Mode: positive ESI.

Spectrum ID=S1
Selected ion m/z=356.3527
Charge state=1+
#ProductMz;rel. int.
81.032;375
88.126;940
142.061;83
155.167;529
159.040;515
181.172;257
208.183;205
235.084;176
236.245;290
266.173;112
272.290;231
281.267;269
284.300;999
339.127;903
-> Likely formula C22H45NO2 ([M+H]+, ion C22H46NO2+). Much of the strong signal is not assigned to this ion. Observed at 20.2 min.

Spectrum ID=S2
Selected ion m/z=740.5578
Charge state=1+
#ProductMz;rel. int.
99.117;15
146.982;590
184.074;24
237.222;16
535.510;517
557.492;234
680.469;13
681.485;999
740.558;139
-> Tentatively the lipid PC O-32:1 (C40H80NO7P, [M+Na]+). Observed at 20.0 min.
Peak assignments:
  146.982 C2H5NaO4P+
  535.510 C35H67O3+
  557.492 C35H66NaO3+
  681.485 C37H71NaO7P+ (loss of C3H9N)
  740.558 precursor

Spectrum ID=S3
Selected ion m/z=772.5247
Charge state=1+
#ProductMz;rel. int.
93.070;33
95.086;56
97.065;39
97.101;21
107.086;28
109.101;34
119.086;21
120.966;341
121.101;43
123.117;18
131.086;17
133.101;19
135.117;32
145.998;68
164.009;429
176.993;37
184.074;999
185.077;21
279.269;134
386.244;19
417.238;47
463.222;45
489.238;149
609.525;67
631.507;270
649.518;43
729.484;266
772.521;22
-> Tentative composition C43H76NNaO7P+. Class: Glycerophospholipids. Observed at 20.4 min.
Peak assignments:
  95.086 C7H11+
  121.101 C9H13+
  145.998 C2H6NNaO3P+
  164.009 C2H8NNaO4P+
  279.269 C19H35O+
  417.238 C19H39NaO6P+
  463.222 C23H37NaO6P+
  489.238 C25H39NaO6P+
  609.525 C41H69O3+
  631.507 C41H68NaO3+
  729.484 C41H71NaO7P+ (loss of C2H5N)
  772.521 precursor

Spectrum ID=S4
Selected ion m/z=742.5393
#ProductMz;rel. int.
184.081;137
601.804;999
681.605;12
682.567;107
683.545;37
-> Tentative composition C41H77NO8P+. A better scan would help confirm this. Much of the strong signal is not assigned to this ion. Observed at 20.1 min.

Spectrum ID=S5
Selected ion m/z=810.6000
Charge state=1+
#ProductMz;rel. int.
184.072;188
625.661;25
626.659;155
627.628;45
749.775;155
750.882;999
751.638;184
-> Tentative composition C46H85NO8P+. Much of the strong signal is not assigned to this ion. Observed at 20.8 min.

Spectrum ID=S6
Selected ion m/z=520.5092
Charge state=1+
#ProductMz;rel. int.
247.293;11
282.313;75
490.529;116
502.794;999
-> Likely inorganic or metal-containing ion. A better scan would help confirm this. Observed at 20.9 min.

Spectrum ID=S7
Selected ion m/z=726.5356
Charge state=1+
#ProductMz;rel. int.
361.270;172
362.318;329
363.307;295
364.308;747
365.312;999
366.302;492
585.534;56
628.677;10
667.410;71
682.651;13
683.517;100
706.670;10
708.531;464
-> Tentative composition C41H75NO7P+. What was isolated is the M+2 isotope of that ion. Observed at 20.3 min.

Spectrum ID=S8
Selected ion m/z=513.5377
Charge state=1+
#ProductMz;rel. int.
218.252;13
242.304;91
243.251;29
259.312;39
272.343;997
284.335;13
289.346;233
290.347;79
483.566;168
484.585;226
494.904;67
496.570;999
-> Likely inorganic or metal-containing ion. A better scan would help confirm this. Observed at 20.0 min.

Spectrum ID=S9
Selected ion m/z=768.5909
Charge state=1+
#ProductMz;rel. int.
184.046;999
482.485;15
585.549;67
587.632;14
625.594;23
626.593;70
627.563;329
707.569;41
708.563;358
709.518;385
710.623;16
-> Tentative composition C44H83NO7P+. Observed at 20.1 min.

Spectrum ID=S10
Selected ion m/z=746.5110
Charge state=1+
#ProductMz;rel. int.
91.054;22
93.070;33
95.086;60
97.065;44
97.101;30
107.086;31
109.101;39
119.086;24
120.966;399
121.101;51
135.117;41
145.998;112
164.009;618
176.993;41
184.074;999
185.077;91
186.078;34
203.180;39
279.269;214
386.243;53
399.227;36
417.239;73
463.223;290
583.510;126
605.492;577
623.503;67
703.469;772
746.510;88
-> Tentative composition C41H74NNaO7P+. Class: Glycerophospholipids. A better scan would help confirm this. Observed at 20.3 min.
Peak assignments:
  95.086 C7H11+
  97.065 C6H9O+
  121.101 C9H13+
  135.117 C10H15+
  145.998 C2H6NNaO3P+
  164.009 C2H8NNaO4P+
  176.993 C3H7NaO5P+
  279.269 C19H35O+
  386.243 C18H38NNaO4P+
  417.239 C19H39NaO6P+
  463.223 C23H37NaO6P+
  583.510 C39H67O3+
  703.469 C39H69NaO7P+ (loss of C2H5N)
  746.510 precursor

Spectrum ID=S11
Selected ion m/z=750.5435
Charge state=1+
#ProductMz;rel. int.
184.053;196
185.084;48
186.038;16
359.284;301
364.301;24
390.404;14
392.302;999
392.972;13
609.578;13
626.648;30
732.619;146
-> Tentative composition C43H77NO7P+. Observed at 21.0 min.

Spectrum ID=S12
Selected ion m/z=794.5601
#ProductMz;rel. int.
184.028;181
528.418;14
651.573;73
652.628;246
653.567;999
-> Tentative composition C45H79NO8P+. What was isolated is the M+2 isotope of that ion. Observed at 20.8 min.

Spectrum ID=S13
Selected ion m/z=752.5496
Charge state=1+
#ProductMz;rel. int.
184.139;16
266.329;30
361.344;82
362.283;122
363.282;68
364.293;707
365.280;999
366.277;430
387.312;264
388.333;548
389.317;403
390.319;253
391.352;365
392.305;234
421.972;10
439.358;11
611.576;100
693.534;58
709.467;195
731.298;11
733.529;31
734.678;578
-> Tentative composition C43H77NO7P+. What was isolated is the M+2 isotope of that ion. Observed at 20.4 min.

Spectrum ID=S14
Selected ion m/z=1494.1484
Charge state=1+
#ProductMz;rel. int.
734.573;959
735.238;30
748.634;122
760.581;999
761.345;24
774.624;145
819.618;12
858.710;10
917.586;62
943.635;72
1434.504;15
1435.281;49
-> Tentative composition C80H164N2NaO16P2+. This ion alone may not settle the call. Much of the strong signal is not assigned to this ion. Observed at 20.5 min.

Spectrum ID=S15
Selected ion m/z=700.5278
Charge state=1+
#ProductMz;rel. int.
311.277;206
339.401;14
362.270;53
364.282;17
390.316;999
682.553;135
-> Tentative composition C39H75NO7P+. A better scan would help confirm this. Observed at 20.4 min.

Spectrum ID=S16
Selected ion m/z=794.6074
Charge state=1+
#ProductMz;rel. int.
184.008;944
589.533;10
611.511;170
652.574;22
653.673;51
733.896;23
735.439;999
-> Tentative composition C46H85NO7P+. A better scan would help confirm this. Observed at 20.2 min.

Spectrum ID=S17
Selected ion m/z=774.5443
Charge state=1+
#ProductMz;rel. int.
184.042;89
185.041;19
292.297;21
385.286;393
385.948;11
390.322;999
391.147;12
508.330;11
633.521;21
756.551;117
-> Tentative composition C45H77NO7P+. A better scan would help confirm this. Observed at 19.9 min.

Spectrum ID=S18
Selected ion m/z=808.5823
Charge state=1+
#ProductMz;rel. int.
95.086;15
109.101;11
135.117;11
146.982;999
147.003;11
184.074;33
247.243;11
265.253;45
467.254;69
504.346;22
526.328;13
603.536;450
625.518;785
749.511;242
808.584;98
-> The ion is C44H84NNaO8P+. Class: Glycerophospholipids. Observed at 20.7 min.
Peak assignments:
  146.982 C2H5NaO4P+
  265.253 C18H33O+
  467.254 C23H41NaO6P+
  603.536 C39H71O4+
  749.511 C41H75NaO8P+ (loss of C3H9N)
  808.584 precursor

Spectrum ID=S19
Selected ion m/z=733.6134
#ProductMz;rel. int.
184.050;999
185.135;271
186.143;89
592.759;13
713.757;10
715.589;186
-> Tentative composition C41H84N2O6P+. What was isolated is the M+2 isotope of that ion. Observed at 20.5 min.

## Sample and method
Organism: Homo sapiens
Mass spectrometer: LTQ Orbitrap Velos
Study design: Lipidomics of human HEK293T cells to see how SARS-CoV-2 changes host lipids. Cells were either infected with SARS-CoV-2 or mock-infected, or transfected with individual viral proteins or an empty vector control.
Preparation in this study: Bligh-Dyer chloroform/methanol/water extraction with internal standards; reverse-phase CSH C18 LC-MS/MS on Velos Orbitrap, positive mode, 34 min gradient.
Strain: HEK293T
Treatment: viral protein NSP1 plasmid
Material: cells
Time: 48 h
Data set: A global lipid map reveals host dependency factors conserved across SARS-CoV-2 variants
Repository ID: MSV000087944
